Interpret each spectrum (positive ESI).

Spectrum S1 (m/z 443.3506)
107.085 = 4172 <C8H11+> / 123.116 = 973 / 133.100 = 2127 / 151.111 = 5507 <C10H15O+> / 163.148 = 687 / 169.122 = 845 <C10H17O2+> / 299.199 = 3874 <C20H27O2+> / 301.215 = 687 <C20H29O2+> / 303.232 = 770 <C20H31O2+> / 379.335 = 1157 <C28H43+> / 389.317 = 1307 <C29H41+> / 397.345 = 2398 <C28H45O+> / 407.330 = 8578 <C29H43O+> / 408.334 = 2054 / 424.327 = 771 / 425.340 = 9999 <C29H45O2+> / 426.343 = 2123 / 443.350 = 2571 <C29H47O3+ precursor>
Which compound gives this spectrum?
Likely formula C29H46O3 ([M+H]+, ion C29H47O3+). Elutes at 615 s.

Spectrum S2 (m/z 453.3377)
95.087 = 346 <C7H11+> / 109.101 = 542 <C8H13+> / 119.086 = 426 <C9H11+> / 121.103 = 368 / 135.113 = 330 / 187.150 = 627 <C14H19+> / 189.165 = 349 <C14H21+> / 205.157 = 320 <C14H21O+> / 215.143 = 346 <C15H19O+> / 233.153 = 1444 <C15H21O2+> / 233.191 = 366 <C16H25O+> / 343.299 = 541 <C24H39O+> / 417.343 = 353 / 435.320 = 1097 <C30H43O2+> / 435.356 = 1110 / 436.339 = 334 / 437.337 = 400 / 453.335 = 9999 <C30H45O3+ precursor>
Identity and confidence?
Best ion formula, uncertain: C30H45O3+. Elutes at 622 s.

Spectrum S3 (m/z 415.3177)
147.116 = 1276 / 149.131 = 1070 / 161.135 = 2427 / 163.110 = 727 <C11H15O+> / 173.132 = 1113 <C13H17+> / 175.149 = 1915 / 187.149 = 905 <C14H19+> / 189.162 = 1050 <C14H21+> / 191.181 = 2147 <C14H23+> / 201.168 = 737 / 203.143 = 851 <C14H19O+> / 205.160 = 947 <C14H21O+> / 223.168 = 821 <C14H23O2+> / 379.305 = 2517 / 381.322 = 719 / 397.311 = 6137 <C27H41O2+> / 398.312 = 1158 / 415.315 = 9999 <C27H43O3+ precursor>
What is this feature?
Best ion formula, uncertain: C27H43O3+. Elutes at 598 s.

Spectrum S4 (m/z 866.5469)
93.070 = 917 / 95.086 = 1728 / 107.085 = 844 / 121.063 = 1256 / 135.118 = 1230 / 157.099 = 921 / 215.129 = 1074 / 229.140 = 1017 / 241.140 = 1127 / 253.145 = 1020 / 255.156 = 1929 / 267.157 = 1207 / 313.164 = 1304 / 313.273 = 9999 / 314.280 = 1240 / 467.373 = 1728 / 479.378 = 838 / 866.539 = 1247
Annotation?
Small ions: 95.086 C7H11+, 93.070 C7H9+. Elutes at 605 s.

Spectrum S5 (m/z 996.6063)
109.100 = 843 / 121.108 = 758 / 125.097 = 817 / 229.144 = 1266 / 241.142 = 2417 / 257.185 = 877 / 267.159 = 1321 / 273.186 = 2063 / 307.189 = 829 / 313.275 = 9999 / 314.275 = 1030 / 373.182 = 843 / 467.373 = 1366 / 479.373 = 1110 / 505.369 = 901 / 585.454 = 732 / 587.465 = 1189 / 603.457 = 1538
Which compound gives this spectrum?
Small ions: 125.097 C8H13O+. Elutes at 603 s.

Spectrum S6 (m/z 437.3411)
107.084 = 402 <C8H11+> / 109.099 = 719 / 121.101 = 681 / 123.117 = 810 / 135.118 = 477 / 157.105 = 418 / 163.148 = 581 / 175.148 = 456 / 187.152 = 529 / 189.164 = 510 <C14H21+> / 217.160 = 608 <C15H21O+> / 225.162 = 464 <C17H21+> / 229.193 = 399 <C17H25+> / 379.303 = 527 <C27H39O+> / 401.318 = 443 <C30H41+> / 419.331 = 2090 <C30H43O+> / 420.337 = 472 / 437.340 = 9999 <C30H45O2+ precursor>
Annotation?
Best ion formula, uncertain: C30H45O2+. Elutes at 613 s.

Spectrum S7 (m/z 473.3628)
109.100 = 565 <C8H13+> / 121.102 = 518 / 149.133 = 479 / 191.180 = 1348 <C14H23+> / 203.180 = 589 <C15H23+> / 215.179 = 664 <C16H23+> / 233.190 = 865 <C16H25O+> / 237.185 = 864 <C15H25O2+> / 249.184 = 655 <C16H25O2+> / 275.199 = 472 <C18H27O2+> / 421.344 = 521 / 437.340 = 830 <C30H45O2+> / 439.355 = 3039 / 443.348 = 795 <C29H47O3+> / 455.352 = 1993 <C30H47O3+> / 456.355 = 771 / 457.365 = 1372 / 473.362 = 9999 <C30H49O4+ precursor>
Annotation?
The ion is C30H49O4+. This scan alone may not settle the call. Elutes at 624 s.

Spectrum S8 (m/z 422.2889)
95.088 = 408 / 109.101 = 1758 <C8H13+> / 113.132 = 546 <C8H17+> / 127.111 = 9999 <C8H15O+> / 128.116 = 287 / 135.123 = 294 / 149.022 = 4992 <C8H5O3+> / 163.147 = 329 / 167.032 = 370 / 187.145 = 276 / 199.150 = 280 / 201.163 = 246 / 203.182 = 379 / 225.163 = 674 <C17H21+> / 243.174 = 258 / 367.304 = 211 / 387.306 = 218 / 405.314 = 2114
Annotation?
Best ion formula, uncertain: C24H40NO5+. Elutes at 613 s.

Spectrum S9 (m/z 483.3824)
95.086 = 291 <C7H11+> / 111.078 = 306 <C5H12NaO+> / 123.113 = 489 / 133.102 = 324 / 135.118 = 387 / 137.131 = 442 / 147.113 = 387 / 175.147 = 509 / 325.214 = 331 <C20H30NaO2+> / 343.255 = 284 / 447.320 = 301 / 447.343 = 321 / 449.303 = 318 / 465.331 = 1520 / 465.365 = 1692 <C30H50NaO2+> / 466.383 = 397 / 467.350 = 493 <C29H48NaO3+> / 483.382 = 9999 <C30H52NaO3+ precursor>
Annotation?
Likely formula C30H52O3 ([M+Na]+, ion C30H52NaO3+). Another ion of the same compound would help confirm this. Elutes at 610 s.

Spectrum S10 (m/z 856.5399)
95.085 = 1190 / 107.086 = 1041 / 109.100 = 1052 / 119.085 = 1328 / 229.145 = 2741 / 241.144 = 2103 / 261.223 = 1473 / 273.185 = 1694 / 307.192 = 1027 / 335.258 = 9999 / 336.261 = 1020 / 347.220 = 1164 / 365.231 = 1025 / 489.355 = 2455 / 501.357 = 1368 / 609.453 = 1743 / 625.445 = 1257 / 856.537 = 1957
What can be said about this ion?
Not annotated. Elutes at 596 s.

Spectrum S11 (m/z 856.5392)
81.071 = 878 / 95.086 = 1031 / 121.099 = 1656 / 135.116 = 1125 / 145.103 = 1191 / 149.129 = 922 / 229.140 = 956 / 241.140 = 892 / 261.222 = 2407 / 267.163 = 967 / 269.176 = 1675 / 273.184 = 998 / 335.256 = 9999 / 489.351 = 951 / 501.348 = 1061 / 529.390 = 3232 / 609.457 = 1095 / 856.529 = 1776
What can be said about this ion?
Small ions: 95.086 C7H11+, 81.071 C6H9+. Elutes at 620 s.

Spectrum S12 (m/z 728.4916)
93.071 = 5185 <C7H9+> / 95.086 = 5317 <C7H11+> / 105.068 = 6161 <C8H9+> / 107.085 = 5136 <C8H11+> / 109.101 = 5761 <C8H13+> / 119.086 = 8222 <C9H11+> / 121.100 = 8090 / 131.089 = 4863 / 133.100 = 7099 / 149.134 = 4079 / 159.120 = 4187 / 177.127 = 5434 <C12H17O+> / 229.145 = 5439 / 241.145 = 5170 / 261.224 = 6059 / 273.184 = 4401 <C18H25O2+> / 335.262 = 9999 / 728.491 = 6738 <C39H70NO11+ precursor>
What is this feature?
Best ion formula, uncertain: C39H70NO11+. This scan alone may not settle the call. Elutes at 595 s.

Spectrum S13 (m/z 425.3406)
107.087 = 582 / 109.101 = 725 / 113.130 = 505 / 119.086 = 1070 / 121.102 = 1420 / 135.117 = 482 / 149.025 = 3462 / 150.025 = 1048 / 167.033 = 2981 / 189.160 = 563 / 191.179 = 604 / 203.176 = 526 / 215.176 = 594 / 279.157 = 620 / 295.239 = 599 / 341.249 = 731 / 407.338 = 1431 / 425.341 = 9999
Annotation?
Best ion formula, uncertain: C29H45O2+. This scan alone may not settle the call. Elutes at 608 s.

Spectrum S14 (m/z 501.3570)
109.099 = 5910 <C8H13+> / 121.101 = 3280 / 123.115 = 5339 / 125.097 = 3321 <C8H13O+> / 147.115 = 5660 / 149.096 = 4112 <C10H13O+> / 163.111 = 4731 <C11H15O+> / 175.109 = 3040 / 175.147 = 2940 / 297.183 = 3882 <C20H25O2+> / 329.242 = 5811 / 451.356 = 3270 / 466.342 = 2960 / 467.351 = 8534 / 483.347 = 9999 <C31H47O4+> / 483.379 = 8390 / 484.365 = 3631 / 485.367 = 9417
What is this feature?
Best ion formula, uncertain: C31H49O5+. Elutes at 610 s.

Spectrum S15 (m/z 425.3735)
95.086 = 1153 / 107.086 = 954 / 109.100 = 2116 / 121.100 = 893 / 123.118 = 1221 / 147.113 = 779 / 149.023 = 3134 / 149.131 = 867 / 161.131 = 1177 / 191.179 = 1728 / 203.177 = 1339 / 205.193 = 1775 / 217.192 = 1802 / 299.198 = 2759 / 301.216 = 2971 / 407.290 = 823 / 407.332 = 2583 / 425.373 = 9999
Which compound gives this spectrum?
The ion is C30H49O+. This scan alone may not settle the call. Elutes at 624 s.

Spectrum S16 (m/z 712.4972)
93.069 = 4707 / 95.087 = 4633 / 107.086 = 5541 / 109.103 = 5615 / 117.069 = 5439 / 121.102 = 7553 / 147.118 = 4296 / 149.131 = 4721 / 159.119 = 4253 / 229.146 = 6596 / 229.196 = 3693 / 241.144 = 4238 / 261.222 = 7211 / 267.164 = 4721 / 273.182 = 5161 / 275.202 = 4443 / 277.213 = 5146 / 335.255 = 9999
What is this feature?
Small ions: 95.087 C7H11+. Elutes at 596 s.

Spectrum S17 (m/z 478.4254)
109.100 = 657 <C8H13+> / 127.111 = 825 <C8H15O+> / 149.132 = 540 / 191.179 = 1909 <C14H23+> / 203.179 = 837 <C15H23+> / 205.195 = 836 <C15H25+> / 217.194 = 669 <C16H25+> / 229.194 = 832 <C17H25+> / 247.205 = 2186 <C17H27O+> / 259.204 = 1001 <C18H27O+> / 407.367 = 770 <C30H47+> / 425.377 = 8202 <C30H49O+> / 426.379 = 1726 / 443.387 = 9999 <C30H51O2+> / 444.391 = 1953 / 460.411 = 856 <C30H54NO2+> / 461.396 = 489 <C30H53O3+> / 478.424 = 4150 <C30H56NO3+ precursor>
What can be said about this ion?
[M+NH4]+ of C30H52O3; a weak lead is Cabraleadiol, CC(C)(O)C1CCC(C)(C2CCC3(C)C2CCC2C4(C)CCC(O)C(C)(C)C4CCC23C)O1 or something close to it. Elutes at 616 s.
Structure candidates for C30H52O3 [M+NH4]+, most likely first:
Cabraleadiol, CC(C)(O)C1CCC(C)(C2CCC3(C)C2CCC2C4(C)CCC(O)C(C)(C)C4CCC23C)O1, p=14%
C=C(CCC(O)C(C)(C)O)C1CCC2(C)C1CCC1C3(C)CCC(O)C(C)(C)C3CCC12C, p=4%
Protopanaxadiol, CC(C)=CCCC(C)(O)C1CCC2(C)C1C(O)CC1C3(C)CCC(O)C(C)(C)C3CCC12C, p=3%
something else, p=79%

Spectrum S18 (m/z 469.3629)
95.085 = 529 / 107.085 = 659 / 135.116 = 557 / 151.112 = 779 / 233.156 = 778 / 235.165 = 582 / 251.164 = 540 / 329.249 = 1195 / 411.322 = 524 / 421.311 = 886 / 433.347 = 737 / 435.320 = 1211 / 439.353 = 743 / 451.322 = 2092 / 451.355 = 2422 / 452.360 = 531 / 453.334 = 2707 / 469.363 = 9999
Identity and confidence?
Neutral losses: H2O to 451.355, CH2O to 439.353. Elutes at 598 s.

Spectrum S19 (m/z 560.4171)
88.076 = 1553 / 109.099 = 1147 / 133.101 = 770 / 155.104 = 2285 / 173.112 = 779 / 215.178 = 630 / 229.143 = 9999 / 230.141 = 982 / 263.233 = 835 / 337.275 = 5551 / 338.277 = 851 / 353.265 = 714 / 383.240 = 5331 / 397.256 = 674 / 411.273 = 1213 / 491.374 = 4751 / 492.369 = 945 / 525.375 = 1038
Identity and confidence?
Neutral losses: H2O + NH3 to 525.375. Small ions: 88.076 C4H10NO+. Elutes at 605 s.

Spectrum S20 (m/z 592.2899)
88.075 = 231 <C4H10NO+> / 93.069 = 150 <C7H9+> / 109.102 = 254 <C8H13+> / 119.085 = 315 <C9H11+> / 131.089 = 223 / 147.114 = 194 / 175.151 = 174 / 189.163 = 259 <C14H21+> / 205.194 = 165 <C15H25+> / 264.183 = 167 / 313.217 = 172 <C21H29O2+> / 395.249 = 184 / 395.364 = 233 / 439.397 = 213 / 532.265 = 1688 <C32H38NO6+> / 533.271 = 511 / 560.267 = 1675 <C33H38NO7+> / 592.288 = 9999 <C34H42NO8+ precursor>
Identity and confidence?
Best ion formula, uncertain: C34H42NO8+. Another ion of the same compound would help confirm this. Elutes at 611 s.

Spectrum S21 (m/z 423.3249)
95.085 = 892 <C7H11+> / 109.101 = 1614 <C8H13+> / 127.110 = 7558 <C8H15O+> / 128.114 = 1234 / 149.024 = 5185 / 150.027 = 1280 / 163.149 = 683 / 191.180 = 846 <C14H23+> / 201.165 = 784 <C15H21+> / 203.180 = 834 <C15H23+> / 223.151 = 1012 / 225.163 = 994 <C17H21+> / 229.191 = 814 / 243.173 = 1316 <C17H23O+> / 387.304 = 1308 <C29H39+> / 405.314 = 9999 <C29H41O+> / 406.321 = 2109 / 423.325 = 6904 <C29H43O2+ precursor>
Annotation?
Best ion formula, uncertain: C29H43O2+. Elutes at 614 s.

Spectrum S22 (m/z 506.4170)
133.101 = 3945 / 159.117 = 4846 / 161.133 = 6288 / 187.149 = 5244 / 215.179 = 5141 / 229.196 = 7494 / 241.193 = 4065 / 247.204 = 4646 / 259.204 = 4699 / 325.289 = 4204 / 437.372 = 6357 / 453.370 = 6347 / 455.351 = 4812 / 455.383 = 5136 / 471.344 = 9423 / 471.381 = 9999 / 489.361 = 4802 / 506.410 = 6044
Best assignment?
Neutral losses: H2O + NH3 to 471.381. Elutes at 610 s.

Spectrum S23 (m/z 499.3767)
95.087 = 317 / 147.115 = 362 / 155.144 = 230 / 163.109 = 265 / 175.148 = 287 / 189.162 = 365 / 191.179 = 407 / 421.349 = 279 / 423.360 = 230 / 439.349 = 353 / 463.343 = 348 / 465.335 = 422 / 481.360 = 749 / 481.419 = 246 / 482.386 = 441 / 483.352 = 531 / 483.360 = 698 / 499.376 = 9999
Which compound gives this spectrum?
Best ion formula, uncertain: C32H51O4+. This scan alone may not settle the call. Elutes at 617 s.

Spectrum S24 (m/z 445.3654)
109.099 = 649 / 145.101 = 659 <C11H13+> / 147.117 = 1233 / 149.132 = 983 / 161.132 = 768 / 163.148 = 742 / 171.116 = 1343 <C13H15+> / 173.132 = 1198 <C13H17+> / 187.149 = 704 <C14H19+> / 213.183 = 829 <C13H25O2+> / 361.309 = 3296 <C24H41O2+> / 378.311 = 1593 / 391.333 = 2102 <C29H43+> / 409.346 = 9999 <C29H45O+> / 410.349 = 2239 / 427.356 = 6030 <C29H47O2+> / 428.358 = 1600 / 445.361 = 1210 <C29H49O3+ precursor>
What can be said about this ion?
Likely formula C29H48O3 ([M+H]+, ion C29H49O3+). Elutes at 601 s.

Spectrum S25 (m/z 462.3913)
151.074 = 1110 <C9H11O2+> / 151.111 = 2080 <C10H15O+> / 165.088 = 1786 / 167.070 = 1511 <C9H11O3+> / 177.091 = 1343 <C11H13O2+> / 191.179 = 1620 <C14H23+> / 407.336 = 1236 / 408.334 = 1505 / 409.347 = 3108 <C29H45O+> / 410.347 = 1457 / 425.335 = 2309 / 426.342 = 3227 / 427.355 = 9950 <C29H47O2+> / 428.363 = 3108 / 444.381 = 7314 <C29H50NO2+> / 445.372 = 5590 / 446.369 = 1481 / 462.391 = 9999 <C29H52NO3+ precursor>
Identity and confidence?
Best ion formula, uncertain: C29H52NO3+. Elutes at 593 s.

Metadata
Source given for the study: eudicotyledons
Mass spectrometer: Maxis II q-TOF
Preparation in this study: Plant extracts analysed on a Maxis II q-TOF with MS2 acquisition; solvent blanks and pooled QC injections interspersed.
Title: Various plant parts
